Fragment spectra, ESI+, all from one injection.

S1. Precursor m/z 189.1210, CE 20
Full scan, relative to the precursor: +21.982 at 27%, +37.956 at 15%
> 25 %: 57.0688 [C4H9+], 55.0529 [C4H7+], 43.0167 [C2H3O+]. 5–25 %: 154.0817, 86.0600 [C4H8NO+], 56.9664, 56.0488 [C3H6N+], 46.0281 [CH4NO+], 44.0491 [C2H6N+]. ≤ 5 %: 162.2009, 127.0098, 115.8874, 87.9612, 84.0766.
Annotation?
Best ion formula, uncertain: C8H17N2O3+. Confidence 0.69. It comes off at 84 s.
Candidates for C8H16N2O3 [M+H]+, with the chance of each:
- N-butyl-N-(3-carboxypropyl)nitrosamine, CCCCN(CCCC(=O)O)N=O (0.14)
- something else (0.86)

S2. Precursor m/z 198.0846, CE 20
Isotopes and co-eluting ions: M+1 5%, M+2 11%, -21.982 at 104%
> 25 %: 180.0744 [C8H10N3O2+ loss of H2O], 156.0716, 110.0692 [C5H8N3+ loss of C3H4O3], 91.0508 [C2H7N2O2+], 66.0332 [C4H4N+], 59.0508, 57.0543, 56.0482 [C3H6N+], 43.0174 [C2H3O+]. 5–25 %: 172.1370, 133.0892, 115.9636, 110.9145, 110.0827, 55.0529 [C4H7+], 51.9629, 49.9368, 45.0330 [C2H5O+], 42.0335 [C2H4N+].
What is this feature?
[M+H]+ of C8H11N3O3; a weak lead is N-Acetylhistidine, CC(=O)NC(Cc1cnc[nH]1)C(=O)O or something close to it. This scan alone may not settle the call. Confidence 0.59. It comes off at 84 s.
Candidates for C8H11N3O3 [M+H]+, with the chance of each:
- N-Acetylhistidine, CC(=O)NC(Cc1cnc[nH]1)C(=O)O (0.35)
- something else (0.65)

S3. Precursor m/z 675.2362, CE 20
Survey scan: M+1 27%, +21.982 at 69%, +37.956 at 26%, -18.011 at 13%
> 25 %: 384.1447 [C14H26NO11+], 366.1365 [C14H24NO10+], 366.1008 [C13H20NO11+], 292.0971 [C18H14NO3+], 284.0796, 274.0892 [C11H16NO7+], 247.1294, 232.0780 [C9H14NO6+], 212.0948, 204.0810 [C15H10N+], 199.0249, 197.0411, 196.8646, 196.0555, 168.0651 [C8H10NO3+], 162.0231, 138.0518, 121.0266 [C7H5O2+]. 5–25 %: 675.2440 [C25H43N2O19+ precursor], 657.2304 [C25H41N2O18+ loss of H2O], 527.9140, 509.1322 [C16H29O18+], 461.0577, 449.9966 [C10H12NO19+], 408.8915, 385.1529, 365.0987, 360.9998, 289.0287, 256.0771, 222.0905 [C15H12NO+], 214.0659, 198.8695, 169.0637 [C12H9O+], 134.0569, 43.0175 [C2H3O+].
Annotation?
Best ion formula, uncertain: C25H43N2O19+. Confidence 0.87. It comes off at 84 s.
Candidates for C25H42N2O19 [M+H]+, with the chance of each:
- Adgggg, CC(=O)NC1C(O)CC(OC2C(O)C(CO)OC(OC3C(O)C(CO)OC(O)C3NC(C)=O)C2O)(C(=O)O)OC1C(O)C(O)CO (0.07)
- 6'-SLN, CC(=O)NC1C(O)OC(CO)C(OC2OC(COC3(C(=O)O)CC(O)C(NC(C)=O)C(C(O)C(O)CO)O3)C(O)C(O)C2O)C1O (0.04)
- something else (0.89)

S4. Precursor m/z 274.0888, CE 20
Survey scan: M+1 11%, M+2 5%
> 25 %: 210.0815, 197.0421 [C9H9O5+ loss of C2H7NO2], 196.0587 [C9H10NO4+ loss of C2H6O3], 167.0295, 166.0459, 165.0634, 151.0365 [C8H7O3+], 150.0544 [C8H8NO2+], 141.0621, 138.0522, 128.0308, 124.0393 [C6H6NO2+], 121.0266 [C7H5O2+], 110.0572, 103.0386 [C4H7O3+], 97.0267 [C5H5O2+], 96.0399, 82.0374, 71.0489 [C4H7O+], 70.0646 [C4H8N+], 60.0448 [C2H6NO+], 56.0486 [C3H6N+], 55.0167 [C3H3O+], 53.0376 [C4H5+], 45.0325 [C2H5O+], 44.0483 [C2H6N+], 42.0426, 40.9608. 5–25 %: 198.0523, 107.0459, 104.0524, 99.0370, 59.0710, 58.0644 [C3H8N+], 46.0364, 43.0164 [C2H3O+].
Identity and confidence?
Ion C11H16NO7+, likely [M+H-H2O]+ of C11H17NO8; structure open. This scan alone may not settle the call. Confidence 0.75. It comes off at 83 s.
Candidates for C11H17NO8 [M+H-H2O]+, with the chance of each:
- 5-N-Acetyl-2-deoxy-2,3-didehydro-neuraminic acid, CC(=O)NC1C(O)C=C(C(=O)O)OC1C(O)C(O)CO (0.36)
- something else (0.64)

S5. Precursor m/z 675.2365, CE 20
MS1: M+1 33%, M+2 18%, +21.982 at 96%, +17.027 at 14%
> 25 %: 657.2221, 384.1460 [C14H26NO11+], 366.1326 [C21H20NO5+], 365.1013, 300.8381, 292.1002 [C11H18NO8+], 274.0876, 214.0672, 204.0845 [C8H14NO5+], 182.0415, 169.0677, 138.0533 [C7H8NO2+]. 5–25 %: 658.2348, 577.1230, 479.0317, 462.9854, 449.0414 [C12H17O18+], 434.9421, 424.0563 [C10H18NO17+], 413.1322, 387.0184, 384.1714, 346.0561, 335.0926, 330.9909, 306.0411, 256.0892, 250.0583, 229.1168 [C10H17N2O4+], 226.0675, 222.0961 [C8H16NO6+], 180.8948, 172.0570, 164.9202, 127.0563, 121.0259 [C7H5O2+].
Annotation?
Best ion formula, uncertain: C25H43N2O19+. Confidence 0.69. It comes off at 83 s.
Candidates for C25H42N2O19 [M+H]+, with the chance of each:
- Adgggg, CC(=O)NC1C(O)CC(OC2C(O)C(CO)OC(OC3C(O)C(CO)OC(O)C3NC(C)=O)C2O)(C(=O)O)OC1C(O)C(O)CO (0.21)
- 6'-SLN, CC(=O)NC1C(O)OC(CO)C(OC2OC(COC3(C(=O)O)CC(O)C(NC(C)=O)C(C(O)C(O)CO)O3)C(O)C(O)C2O)C1O (0.06)
- something else (0.73)

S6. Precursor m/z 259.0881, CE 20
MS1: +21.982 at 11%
> 25 %: 127.0479 [C5H7N2O2+], 81.0431 [C4H5N2+], 44.0483 [C2H6N+], 41.0374 [C3H5+]. 5–25 %: 225.0859, 222.1196, 203.1368, 203.0986, 196.9792, 173.0182 [C5H5N2O5+ loss of C5H10O], 144.0770, 141.0648 [C6H9N2O2+], 118.9187, 116.1040, 114.0652, 109.0377 [C5H5N2O+], 82.0415, 81.0542, 80.9995, 80.0479 [C5H6N+], 72.0780, 70.0641 [C4H8N+], 69.0350 [C4H5O+], 58.0655 [C3H8N+], 57.0320 [C3H5O+], 56.0484 [C3H6N+], 55.0176 [C3H3O+], 54.0329 [C3H4N+], 52.0193 [C3H2N+], 47.9883, 46.0652 [C2H8N+], 45.0331 [C2H5O+], 43.0287, 43.0173 [C2H3O+]. ≤ 5 %: 242.1372, 86.0863.
What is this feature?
Ion C10H15N2O6+, likely [M+H]+ of C10H14N2O6; structure open. This scan alone may not settle the call. Confidence 0.83. It comes off at 84 s.
Candidates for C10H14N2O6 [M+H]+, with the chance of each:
- Imidazoleacetic acid riboside, O=C(O)Cc1cn(C2OC(CO)C(O)C2O)cn1 (0.11)
- O=C(O)Cc1cncn1C1OC(CO)C(O)C1O (0.03)
- something else (0.86)

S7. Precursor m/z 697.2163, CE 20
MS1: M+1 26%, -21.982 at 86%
> 25 %: 697.2148, 406.1257 [C14H25NNaO11+]. 5–25 %: 629.1591 [C20H34N2NaO19+ loss of C5H8], 597.1346, 582.8723, 527.1527, 517.8794, 517.1543, 504.0669, 500.0451, 476.1252, 459.0842, 408.1319, 407.1335, 388.1131, 374.0761, 365.1049, 352.0315, 333.0935, 325.0702, 321.0725, 314.0920, 301.0057, 300.0521, 277.1089, 273.1534, 229.1123 [C8H18N2NaO4+], 229.0789, 222.0760 [C11H12NO4+], 215.9949 [C3H6NO10+], 203.0521, 202.0802, 198.8627, 185.0377, 180.8925, 138.0514 [C5H9NNaO2+].
What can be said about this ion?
[M+Na]+ of C25H42N2O19; a weak lead is 3'-SLN, CC(=O)NC1C(O)OC(CO)C(OC2OC(CO)C(O)C(OC3(C(=O)O)CC(O)C(NC(C)=O)C(C(O)C(O)CO)O3)C2O)C1O or something close to it. This scan alone may not settle the call. Confidence 0.68. It comes off at 84 s.
Candidates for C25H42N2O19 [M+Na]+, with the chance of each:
- CC(=O)NC(C=O)C(O)C(OC1OC(COC2(C(=O)O)CC(O)C(NC(C)=O)C(C(O)C(O)CO)O2)C(O)C(O)C1O)C(O)CO (0.12)
- 3'-SLN, CC(=O)NC1C(O)OC(CO)C(OC2OC(CO)C(O)C(OC3(C(=O)O)CC(O)C(NC(C)=O)C(C(O)C(O)CO)O3)C2O)C1O (0.09)
- 3-Sialyl-N-acetyllactosamine, CC(=O)NC1OC(CO)C(OC2OC(CO)C(O)C(OC3(C(=O)O)CC(O)C(NC(C)=O)C(C(O)C(O)CO)O3)C2O)C(O)C1O (0.03)
- CC(=O)NC1C(O)OC(COC2(C(=O)O)CC(O)C(NC(C)=O)C(C(O)C(O)CO)O2)C(OC2OC(CO)C(O)C(O)C2O)C1O (0.03)
- something else (0.73)

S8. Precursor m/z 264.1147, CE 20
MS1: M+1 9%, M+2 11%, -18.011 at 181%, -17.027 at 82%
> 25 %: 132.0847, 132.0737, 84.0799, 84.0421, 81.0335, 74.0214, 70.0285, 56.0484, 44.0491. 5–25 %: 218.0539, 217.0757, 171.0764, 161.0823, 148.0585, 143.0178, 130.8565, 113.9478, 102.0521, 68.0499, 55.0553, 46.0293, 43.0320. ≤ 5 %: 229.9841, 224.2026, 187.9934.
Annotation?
Mass differences fit C5H8O4 to 132.0737. Fragments with one fitting formula: 84.0799 C5H10N+, 74.0214 C2H4NO2+, 70.0285 C3H4NO+, 68.0499 C4H6N+, 56.0484 C3H6N+, 55.0553 C4H7+, 44.0491 C2H6N+. Possible markers: 84.0799 (lysine or pipecolate immonium). No confident formula. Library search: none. It comes off at 84 s.

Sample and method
Sample origin: Homo sapiens
Instrument: Bruker TIMS tof MS
Extract: untreated raw urine
Material: urine
This injection: chromatography: Reversed phase; Bruker Intensity Solo 1.8 C18-2 (2.1 × 100 mm 1.8 μm 90 Å); sample source: Urine; factor: Metabolite peak Area
Data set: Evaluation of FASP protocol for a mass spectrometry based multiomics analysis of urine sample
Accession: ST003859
